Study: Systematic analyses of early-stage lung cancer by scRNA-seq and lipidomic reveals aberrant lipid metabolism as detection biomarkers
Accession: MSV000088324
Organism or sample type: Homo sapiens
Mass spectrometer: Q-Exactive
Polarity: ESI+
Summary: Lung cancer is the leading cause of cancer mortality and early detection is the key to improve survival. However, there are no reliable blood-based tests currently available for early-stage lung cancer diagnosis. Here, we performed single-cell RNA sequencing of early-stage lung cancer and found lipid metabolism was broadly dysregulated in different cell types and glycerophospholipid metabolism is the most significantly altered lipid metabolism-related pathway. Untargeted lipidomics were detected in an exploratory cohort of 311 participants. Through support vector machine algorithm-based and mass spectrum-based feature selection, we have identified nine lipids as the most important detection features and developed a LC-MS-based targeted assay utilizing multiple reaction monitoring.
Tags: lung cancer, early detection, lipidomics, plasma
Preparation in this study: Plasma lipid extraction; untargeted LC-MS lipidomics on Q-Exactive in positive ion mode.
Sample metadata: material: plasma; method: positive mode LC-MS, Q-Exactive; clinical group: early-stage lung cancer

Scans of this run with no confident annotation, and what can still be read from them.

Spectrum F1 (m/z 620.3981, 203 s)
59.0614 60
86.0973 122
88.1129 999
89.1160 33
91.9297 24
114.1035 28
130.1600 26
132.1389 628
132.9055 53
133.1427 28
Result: Fragments with one fitting formula: 132.1389 C7H18NO+, 88.1129 C5H14N+, 86.0973 C5H12N+, 59.0614 C2H7N2+.

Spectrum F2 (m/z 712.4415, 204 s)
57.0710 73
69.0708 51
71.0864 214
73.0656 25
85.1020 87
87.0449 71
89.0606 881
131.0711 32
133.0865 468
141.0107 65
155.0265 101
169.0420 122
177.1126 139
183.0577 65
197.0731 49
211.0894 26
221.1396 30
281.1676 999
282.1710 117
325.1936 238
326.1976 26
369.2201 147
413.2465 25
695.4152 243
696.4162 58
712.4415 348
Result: Formula candidates: C34H67NO12P+ (100% of fragment height). Losses from the precursor: NH3 to 695.4152. Fragments with one fitting formula: 89.0606 C4H9O2+, 87.0449 C4H7O2+, 85.1020 C6H13+, 71.0864 C5H11+, 69.0708 C5H9+, 57.0710 C4H9+.

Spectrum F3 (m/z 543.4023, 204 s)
59.0614 999 C2H7N2+
60.0818 25
86.0974 56 C5H12N+
102.1285 40
104.1078 103 C5H14NO+
125.0003 22
184.0741 235
Result: Best ion formula, uncertain: C29H55N2O7+. Another ion of the same compound would help confirm this. Confidence 0.58.

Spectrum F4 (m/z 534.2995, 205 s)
55.0550 28
57.0708 29
59.0614 523
60.0820 22
83.0500 631 C5H7O+
88.1129 332 C5H14N+
91.0549 23
91.9307 102
102.1286 291 C6H16N+
104.1081 26
105.0707 105 C8H9+
119.0497 84 C8H7O+
119.0862 999 C9H11+
120.0895 148
133.0653 80 C9H9O+
157.1021 26
175.0159 119
198.0894 116
227.0472 180
237.1649 109
238.1684 25
257.0571 85
283.1121 51
313.1209 396
433.1777 389 C18H35KO7P+
489.2424 573 C22H43KO7P+ (C2H7N lost)
490.2455 140
534.2948 146 C24H50KNO7P+ (precursor)
Result: Best ion formula, uncertain: C24H50KNO7P+. A better scan would help confirm this. Confidence 0.65.

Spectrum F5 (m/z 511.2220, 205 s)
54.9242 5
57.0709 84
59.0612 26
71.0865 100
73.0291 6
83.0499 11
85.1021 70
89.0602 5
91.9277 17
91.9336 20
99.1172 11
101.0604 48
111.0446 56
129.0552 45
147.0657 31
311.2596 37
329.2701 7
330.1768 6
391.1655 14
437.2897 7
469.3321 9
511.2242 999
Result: Fragments with one fitting formula: 99.1172 C7H15+, 89.0602 C4H9O2+, 85.1021 C6H13+, 73.0291 C3H5O2+, 71.0865 C5H11+, 59.0612 C2H7N2+, 57.0709 C4H9+.

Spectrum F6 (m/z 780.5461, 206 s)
55.0507 27
57.0707 157 C4H9+
59.0613 70
71.0863 277 C5H11+
85.1019 273 C6H13+
87.0448 247 C4H7O2+
89.0605 999 C4H9O2+
91.9292 97
91.9341 39
107.9535 34
119.0862 37
121.0652 215 C8H9O+
131.0706 40
133.0864 510 C6H13O3+
147.0805 50 C10H11O+
149.0955 58
177.1126 168 C8H17O4+
244.2168 40
261.2211 280
305.2476 307 C20H33O2+
388.2274 39
507.5350 41
582.1813 40
634.8445 39
720.0681 40
763.5234 75 C40H75O13+ (NH3 lost)
764.5170 72 C39H74NO13+ (CH4 lost)
780.5482 496 C40H78NO13+ (precursor)
Result: Ion C40H78NO13+, likely [M+NH4]+ of C40H74O13; structure open. Confidence 0.89.
Candidates for C40H74O13 [M+NH4]+, with the chance of each: CCCCCCCCCCc1ccc(OCCOCCOCCOCCOCCOCCOCCOCCOCCOCCOCCOCCO)cc1 (in silico), p=0.13; not listed, p=0.87

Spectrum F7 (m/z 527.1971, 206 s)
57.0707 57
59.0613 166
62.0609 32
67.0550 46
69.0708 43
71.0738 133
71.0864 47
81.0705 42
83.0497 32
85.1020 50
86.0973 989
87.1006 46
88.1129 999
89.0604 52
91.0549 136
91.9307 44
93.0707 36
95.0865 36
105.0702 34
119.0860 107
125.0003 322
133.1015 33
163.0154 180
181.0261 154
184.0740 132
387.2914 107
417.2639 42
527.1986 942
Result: Formula candidates: C32H28N2NaO4+ (87% of fragment height). Fragments with one fitting formula: 119.0860 C9H11+, 91.0549 C7H7+, 89.0604 C4H9O2+, 88.1129 C5H14N+, 86.0973 C5H12N+, 85.1020 C6H13+, 59.0613 C2H7N2+, 57.0707 C4H9+.

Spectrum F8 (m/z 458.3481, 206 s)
57.0709 140 C4H9+
71.0865 467 C5H11+
85.1021 259 C6H13+
87.0449 37
89.0606 848
91.0549 38
91.9314 29
93.0707 105 C7H9+
119.0497 27
121.0654 756 C8H9O+
122.0686 39
133.0865 473
135.0813 34
147.0811 90 C10H11O+
149.0966 36
163.1125 38
165.0916 350 C10H13O2+
177.1132 75
209.1180 118 C12H17O3+
227.1279 41 C12H19O4+
247.2063 125 C17H27O+
291.2329 140
315.1813 999 C16H27O6+
316.1848 124
335.2584 35
441.3228 849 C25H45O6+ (NH3 lost)
442.3261 194
458.3490 79 C25H48NO6+ (precursor)
Result: Tentatively CCCCCCCCCc1ccc(OCCOCCOCCOCCOCCO)cc1 or a related isomer (C25H44O6, [M+NH4]+). Confidence 0.51.
Candidates for C25H44O6 [M+NH4]+, with the chance of each: CCCCCCC(C)(C)c1ccc(OCCOCCOCCOCCOCCO)cc1, p=0.28; CCCCCCCCCc1ccc(OCCOCCOCCOCCOCCO)cc1, p=0.14; not listed, p=0.58
